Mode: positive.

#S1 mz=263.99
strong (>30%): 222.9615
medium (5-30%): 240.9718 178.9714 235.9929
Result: Reads as inorganic or metal-containing ion. Confidence 0.80. RT = 13.2 min

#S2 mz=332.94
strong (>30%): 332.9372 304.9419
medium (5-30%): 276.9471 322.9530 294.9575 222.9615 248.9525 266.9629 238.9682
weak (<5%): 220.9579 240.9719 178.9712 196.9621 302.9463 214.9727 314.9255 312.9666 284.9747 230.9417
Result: Reads as inorganic or metal-containing ion. Confidence 0.80. RT = 13.2 min

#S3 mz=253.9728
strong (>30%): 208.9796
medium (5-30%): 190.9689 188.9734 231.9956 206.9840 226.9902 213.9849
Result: Reads as inorganic or metal-containing ion. Confidence 0.65. RT = 13.2 min

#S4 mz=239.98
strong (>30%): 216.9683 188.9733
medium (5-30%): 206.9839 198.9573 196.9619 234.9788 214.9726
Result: Reads as inorganic or metal-containing ion. Confidence 0.80. RT = 13.3 min

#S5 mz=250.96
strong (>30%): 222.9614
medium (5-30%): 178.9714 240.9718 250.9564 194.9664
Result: Reads as inorganic or metal-containing ion. Confidence 0.80. RT = 13.3 min

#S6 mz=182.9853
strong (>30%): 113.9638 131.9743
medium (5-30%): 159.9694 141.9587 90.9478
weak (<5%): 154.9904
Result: Reads as inorganic or metal-containing ion. Confidence 0.80. RT = 13.3 min

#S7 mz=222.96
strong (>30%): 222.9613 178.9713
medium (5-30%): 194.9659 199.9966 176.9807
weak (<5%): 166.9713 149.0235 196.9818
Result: Reads as inorganic or metal-containing ion. Confidence 0.80. RT = 13.4 min

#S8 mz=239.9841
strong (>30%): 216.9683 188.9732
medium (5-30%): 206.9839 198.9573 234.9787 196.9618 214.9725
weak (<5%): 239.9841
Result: Reads as inorganic or metal-containing ion. Confidence 0.80. RT = 13.4 min

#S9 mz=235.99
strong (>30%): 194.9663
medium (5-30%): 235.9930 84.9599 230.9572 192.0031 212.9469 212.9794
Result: Reads as inorganic or metal-containing ion. Confidence 0.80. RT = 13.4 min

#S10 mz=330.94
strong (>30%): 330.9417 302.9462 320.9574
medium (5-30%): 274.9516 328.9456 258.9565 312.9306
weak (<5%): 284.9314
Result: Reads as inorganic or metal-containing ion. Confidence 0.80. RT = 13.4 min

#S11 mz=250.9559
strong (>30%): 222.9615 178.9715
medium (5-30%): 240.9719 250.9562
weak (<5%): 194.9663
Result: Reads as inorganic or metal-containing ion. Confidence 0.80. RT = 13.5 min

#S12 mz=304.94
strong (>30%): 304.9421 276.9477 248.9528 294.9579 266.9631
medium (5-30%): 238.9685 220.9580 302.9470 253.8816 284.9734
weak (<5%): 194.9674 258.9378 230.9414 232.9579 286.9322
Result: Reads as inorganic or metal-containing ion. Confidence 0.80. RT = 13.6 min

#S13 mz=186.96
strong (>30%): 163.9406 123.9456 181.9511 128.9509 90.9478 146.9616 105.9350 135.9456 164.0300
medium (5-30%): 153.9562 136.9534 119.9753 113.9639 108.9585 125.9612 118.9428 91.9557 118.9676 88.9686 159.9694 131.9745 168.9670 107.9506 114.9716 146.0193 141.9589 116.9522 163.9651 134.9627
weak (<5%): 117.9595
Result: Reads as inorganic or metal-containing ion. Confidence 0.80. RT = 13.6 min

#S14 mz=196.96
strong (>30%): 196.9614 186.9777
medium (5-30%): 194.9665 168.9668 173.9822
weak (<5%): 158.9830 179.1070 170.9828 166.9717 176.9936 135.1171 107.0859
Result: Reads as inorganic or metal-containing ion. Confidence 0.80. RT = 13.7 min

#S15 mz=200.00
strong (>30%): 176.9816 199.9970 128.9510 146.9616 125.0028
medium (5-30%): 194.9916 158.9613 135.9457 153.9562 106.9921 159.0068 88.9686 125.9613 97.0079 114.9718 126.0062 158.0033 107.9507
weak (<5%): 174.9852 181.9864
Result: Reads as inorganic or metal-containing ion. Confidence 0.80. RT = 13.7 min

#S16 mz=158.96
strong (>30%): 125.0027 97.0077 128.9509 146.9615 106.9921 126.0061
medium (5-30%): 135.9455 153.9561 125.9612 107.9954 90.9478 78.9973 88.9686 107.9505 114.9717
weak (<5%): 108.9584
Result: Reads as inorganic or metal-containing ion. This scan alone may not settle the call. Confidence 0.78. RT = 13.7 min

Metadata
Species named by the depositors: Pseudonitzschia
Mass spectrometer: Q-Exactive
Preparation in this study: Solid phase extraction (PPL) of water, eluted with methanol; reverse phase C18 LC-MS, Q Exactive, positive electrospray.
Sample: setting: coastal seawater site; material: coastal seawater dissolved organic matter; extract: unfiltered
Dataset: Pseudonitzschia Metabolomes
Tags: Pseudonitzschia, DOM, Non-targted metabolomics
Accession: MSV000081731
